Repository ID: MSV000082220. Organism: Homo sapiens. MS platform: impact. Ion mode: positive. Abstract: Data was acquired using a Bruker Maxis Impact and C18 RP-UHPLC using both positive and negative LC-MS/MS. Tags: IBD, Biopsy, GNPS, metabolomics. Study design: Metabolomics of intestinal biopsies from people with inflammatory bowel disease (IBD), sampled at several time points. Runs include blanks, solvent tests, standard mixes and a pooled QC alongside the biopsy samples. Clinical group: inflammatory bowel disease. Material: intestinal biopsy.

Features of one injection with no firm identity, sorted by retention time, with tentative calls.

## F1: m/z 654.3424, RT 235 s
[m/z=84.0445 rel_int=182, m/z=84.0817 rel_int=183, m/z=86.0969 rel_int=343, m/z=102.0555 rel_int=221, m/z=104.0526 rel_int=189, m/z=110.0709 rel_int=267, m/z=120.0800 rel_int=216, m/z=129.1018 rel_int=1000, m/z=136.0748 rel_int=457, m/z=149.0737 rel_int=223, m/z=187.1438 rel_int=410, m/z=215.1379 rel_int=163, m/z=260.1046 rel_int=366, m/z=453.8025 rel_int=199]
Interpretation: Fragments with one fitting formula: 129.1018 C6H13N2O+, 120.0800 C8H10N+, 110.0709 C5H8N3+, 102.0555 C4H8NO2+, 86.0969 C5H12N+. Possible markers: 120.0800 (phenylalanine immonium), 110.0709 (histidine immonium), 86.0969 (leucine or isoleucine immonium).

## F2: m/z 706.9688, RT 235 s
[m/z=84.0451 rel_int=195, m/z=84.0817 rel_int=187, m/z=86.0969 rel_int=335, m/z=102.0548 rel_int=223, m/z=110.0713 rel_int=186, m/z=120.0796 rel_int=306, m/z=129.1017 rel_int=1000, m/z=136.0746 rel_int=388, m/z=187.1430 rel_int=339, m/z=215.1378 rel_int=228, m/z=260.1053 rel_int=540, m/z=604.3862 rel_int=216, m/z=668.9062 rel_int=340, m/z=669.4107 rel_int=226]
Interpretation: Fragments with one fitting formula: 102.0548 C4H8NO2+, 86.0969 C5H12N+. Possible markers: 86.0969 (leucine or isoleucine immonium).

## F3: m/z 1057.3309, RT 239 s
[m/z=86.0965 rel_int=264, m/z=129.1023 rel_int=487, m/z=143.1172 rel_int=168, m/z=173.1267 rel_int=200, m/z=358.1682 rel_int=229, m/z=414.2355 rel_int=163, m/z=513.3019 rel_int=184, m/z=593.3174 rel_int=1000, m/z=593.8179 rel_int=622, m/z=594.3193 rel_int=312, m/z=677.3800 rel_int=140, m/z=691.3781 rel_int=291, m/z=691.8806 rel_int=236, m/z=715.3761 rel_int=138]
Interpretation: Fragments with one fitting formula: 129.1023 C6H13N2O+, 86.0965 C5H12N+. Possible markers: 86.0965 (leucine or isoleucine immonium).

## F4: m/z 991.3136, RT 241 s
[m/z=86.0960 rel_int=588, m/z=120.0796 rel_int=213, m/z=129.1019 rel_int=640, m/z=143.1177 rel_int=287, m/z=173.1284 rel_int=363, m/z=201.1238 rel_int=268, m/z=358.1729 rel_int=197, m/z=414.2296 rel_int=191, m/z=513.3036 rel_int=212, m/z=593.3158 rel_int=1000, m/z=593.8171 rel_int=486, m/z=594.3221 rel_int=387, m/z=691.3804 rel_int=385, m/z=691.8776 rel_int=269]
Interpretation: Fragments with one fitting formula: 143.1177 C7H15N2O+, 129.1019 C6H13N2O+, 86.0960 C5H12N+. Possible markers: 86.0960 (leucine or isoleucine immonium).

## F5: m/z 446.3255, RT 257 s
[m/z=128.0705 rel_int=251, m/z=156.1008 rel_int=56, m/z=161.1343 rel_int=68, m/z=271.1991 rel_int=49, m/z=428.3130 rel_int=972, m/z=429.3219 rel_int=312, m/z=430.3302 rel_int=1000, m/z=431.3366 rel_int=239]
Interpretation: Assigned ions: 428.3130 C27H42NO3+, 156.1008 C8H14NO2+, 128.0705 C6H10NO2+. Ion formula C27H44NO4+; adduct and structure open. Estimated probability 0.99.

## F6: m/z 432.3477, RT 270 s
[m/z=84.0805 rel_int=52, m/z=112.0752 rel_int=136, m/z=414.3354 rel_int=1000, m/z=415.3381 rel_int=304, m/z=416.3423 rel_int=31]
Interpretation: Mass differences fit H2O to 414.3354. Assigned ions: 414.3354 C27H44NO2+, 112.0752 C6H10NO+. [M+H]+ of C27H45NO3; a weak lead is CC1CNC2C(C)C3C(CC4C5CCC6CC(O)CCC6(C)C5CCC43C)OC2(O)C1 or something close to it. Estimated probability 0.51.
Candidates for C27H45NO3 [M+H]+, with the chance of each: CC1CNC2C(C)C3C(CC4C5CCC6CC(O)CCC6(C)C5CCC43C)OC2(O)C1 35%; CC1CNC2(CC1O)OC1CC3C4CCC5CC(O)CCC5(C)C4CCC3(C)C1C2C 6%; Peimine, CC1CCC2N(C1)CC1C3CC4C(CC(O)C5CC(O)CCC54C)C3CCC1C2(C)O 3%; not listed 56%

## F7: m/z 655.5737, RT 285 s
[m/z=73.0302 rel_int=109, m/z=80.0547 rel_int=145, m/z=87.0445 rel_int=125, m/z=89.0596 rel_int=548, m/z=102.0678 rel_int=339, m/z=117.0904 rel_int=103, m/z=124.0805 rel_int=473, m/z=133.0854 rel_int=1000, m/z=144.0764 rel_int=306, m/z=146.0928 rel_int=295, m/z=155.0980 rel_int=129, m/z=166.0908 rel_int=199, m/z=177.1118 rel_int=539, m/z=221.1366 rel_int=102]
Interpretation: Fragments with one fitting formula: 144.0764 C5H10N3O2+, 89.0596 C4H9O2+, 87.0445 C4H7O2+. Possible markers: 89.0596 (polyethylene glycol unit).

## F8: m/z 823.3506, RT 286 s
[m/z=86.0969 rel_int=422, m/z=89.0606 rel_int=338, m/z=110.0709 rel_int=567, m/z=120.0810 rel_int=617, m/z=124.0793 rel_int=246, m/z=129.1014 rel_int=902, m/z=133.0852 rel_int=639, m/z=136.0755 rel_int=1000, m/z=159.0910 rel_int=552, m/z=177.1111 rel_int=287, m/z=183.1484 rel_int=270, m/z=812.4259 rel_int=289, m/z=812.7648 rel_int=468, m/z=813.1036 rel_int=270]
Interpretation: Tentative composition C41H47N10O9+. Estimated probability 0.52.

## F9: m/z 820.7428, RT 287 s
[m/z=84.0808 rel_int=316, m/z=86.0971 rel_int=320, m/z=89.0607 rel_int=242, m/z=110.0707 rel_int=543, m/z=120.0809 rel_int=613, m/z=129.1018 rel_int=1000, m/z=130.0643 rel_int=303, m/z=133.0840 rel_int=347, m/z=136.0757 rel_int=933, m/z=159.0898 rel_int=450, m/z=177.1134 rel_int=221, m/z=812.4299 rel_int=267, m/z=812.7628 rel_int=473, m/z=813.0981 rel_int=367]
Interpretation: Fragments with one fitting formula: 136.0757 C8H10NO+, 129.1018 C6H13N2O+, 120.0809 C8H10N+, 110.0707 C5H8N3+, 84.0808 C5H10N+. Possible markers: 136.0757 (tyrosine immonium), 120.0809 (phenylalanine immonium), 110.0707 (histidine immonium).

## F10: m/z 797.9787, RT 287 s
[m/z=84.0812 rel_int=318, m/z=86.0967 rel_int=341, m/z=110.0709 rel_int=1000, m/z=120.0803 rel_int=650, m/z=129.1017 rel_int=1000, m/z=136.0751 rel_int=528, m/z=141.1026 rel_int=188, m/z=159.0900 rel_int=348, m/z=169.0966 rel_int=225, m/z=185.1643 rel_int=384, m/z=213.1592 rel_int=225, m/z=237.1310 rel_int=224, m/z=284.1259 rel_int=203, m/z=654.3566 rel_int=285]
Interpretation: Fragments with one fitting formula: 141.1026 C7H13N2O+, 120.0803 C8H10N+, 110.0709 C5H8N3+, 86.0967 C5H12N+, 84.0812 C5H10N+. Possible markers: 120.0803 (phenylalanine immonium), 110.0709 (histidine immonium), 86.0967 (leucine or isoleucine immonium).

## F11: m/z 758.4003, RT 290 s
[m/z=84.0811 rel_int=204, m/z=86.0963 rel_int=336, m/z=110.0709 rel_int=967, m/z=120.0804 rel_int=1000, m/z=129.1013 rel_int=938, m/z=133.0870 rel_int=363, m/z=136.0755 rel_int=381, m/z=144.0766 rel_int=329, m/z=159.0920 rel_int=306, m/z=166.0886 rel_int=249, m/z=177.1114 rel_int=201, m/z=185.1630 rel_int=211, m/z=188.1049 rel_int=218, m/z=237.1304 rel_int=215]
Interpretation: Fragments with one fitting formula: 136.0755 C8H10NO+, 120.0804 C8H10N+, 110.0709 C5H8N3+, 86.0963 C5H12N+, 84.0811 C5H10N+. Possible markers: 136.0755 (tyrosine immonium), 120.0804 (phenylalanine immonium), 110.0709 (histidine immonium).

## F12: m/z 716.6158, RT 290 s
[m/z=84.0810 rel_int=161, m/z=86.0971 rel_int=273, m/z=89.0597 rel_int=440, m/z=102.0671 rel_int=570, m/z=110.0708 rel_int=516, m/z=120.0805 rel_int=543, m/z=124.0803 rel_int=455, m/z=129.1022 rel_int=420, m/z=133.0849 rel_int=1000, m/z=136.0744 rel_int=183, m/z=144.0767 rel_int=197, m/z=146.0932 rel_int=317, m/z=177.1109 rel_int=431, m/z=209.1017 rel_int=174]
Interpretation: Fragments with one fitting formula: 129.1022 C6H13N2O+, 120.0805 C8H10N+, 110.0708 C5H8N3+, 89.0597 C4H9O2+, 84.0810 C5H10N+. Possible markers: 120.0805 (phenylalanine immonium), 110.0708 (histidine immonium), 89.0597 (polyethylene glycol unit).

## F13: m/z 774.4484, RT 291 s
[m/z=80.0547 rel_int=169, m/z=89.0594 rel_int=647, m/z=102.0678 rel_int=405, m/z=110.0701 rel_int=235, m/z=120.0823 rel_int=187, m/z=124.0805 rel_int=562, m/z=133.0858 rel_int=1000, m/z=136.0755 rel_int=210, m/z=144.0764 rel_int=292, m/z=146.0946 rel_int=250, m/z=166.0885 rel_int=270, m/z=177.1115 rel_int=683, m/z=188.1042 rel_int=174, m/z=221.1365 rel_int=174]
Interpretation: Fragments with one fitting formula: 144.0764 C5H10N3O2+, 136.0755 C8H10NO+, 133.0858 C6H13O3+, 89.0594 C4H9O2+. Possible markers: 136.0755 (tyrosine immonium), 133.0858 (polyethylene glycol unit), 89.0594 (polyethylene glycol unit).

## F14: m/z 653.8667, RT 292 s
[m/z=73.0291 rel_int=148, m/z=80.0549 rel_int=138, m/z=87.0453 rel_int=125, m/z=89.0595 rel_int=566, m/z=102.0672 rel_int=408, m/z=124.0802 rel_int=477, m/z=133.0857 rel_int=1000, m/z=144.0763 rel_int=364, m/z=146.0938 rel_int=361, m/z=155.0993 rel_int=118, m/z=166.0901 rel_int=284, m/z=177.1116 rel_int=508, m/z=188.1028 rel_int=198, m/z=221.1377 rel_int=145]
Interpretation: Fragments with one fitting formula: 144.0763 C5H10N3O2+, 133.0857 C6H13O3+, 89.0595 C4H9O2+. Possible markers: 133.0857 (polyethylene glycol unit), 89.0595 (polyethylene glycol unit).

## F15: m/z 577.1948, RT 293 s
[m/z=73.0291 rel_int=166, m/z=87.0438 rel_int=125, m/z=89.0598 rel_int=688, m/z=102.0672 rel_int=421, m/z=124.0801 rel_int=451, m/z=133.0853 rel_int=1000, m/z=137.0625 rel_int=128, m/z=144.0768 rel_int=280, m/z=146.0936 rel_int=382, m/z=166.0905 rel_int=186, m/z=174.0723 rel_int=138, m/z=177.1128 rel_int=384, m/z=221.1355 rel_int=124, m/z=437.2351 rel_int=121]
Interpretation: Fragments with one fitting formula: 89.0598 C4H9O2+, 87.0438 C4H7O2+. Possible markers: 89.0598 (polyethylene glycol unit).
